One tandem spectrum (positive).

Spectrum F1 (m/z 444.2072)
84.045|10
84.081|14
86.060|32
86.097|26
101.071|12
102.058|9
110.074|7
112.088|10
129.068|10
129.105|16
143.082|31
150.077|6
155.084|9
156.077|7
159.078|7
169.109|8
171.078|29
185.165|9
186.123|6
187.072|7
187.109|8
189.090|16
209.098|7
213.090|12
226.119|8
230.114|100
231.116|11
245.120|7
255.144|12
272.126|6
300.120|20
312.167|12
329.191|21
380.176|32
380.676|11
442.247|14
Precursor loses C5H8O4 to 312.167. Fragments with one fitting formula: 143.082 C6H11N2O2+, 101.071 C4H9N2O+, 86.097 C5H12N+, 86.060 C4H8NO+, 84.081 C5H10N+, 84.045 C4H6NO+. Possible markers: 86.097 (leucine or isoleucine immonium). Tentative formulas, best first: C22H30N5O3S+ (score 0.10, explains 88%). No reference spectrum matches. Retention time: 2.2 min.

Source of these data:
Organism or sample type: Enterococcus faecium
Acquired on: maXis
Medium: fecal culture medium with bile salts
Strain: Enterococcus faecium 503
Extract: methanol
Material: bacterial culture
Time: 72 h anaerobic incubation
Method: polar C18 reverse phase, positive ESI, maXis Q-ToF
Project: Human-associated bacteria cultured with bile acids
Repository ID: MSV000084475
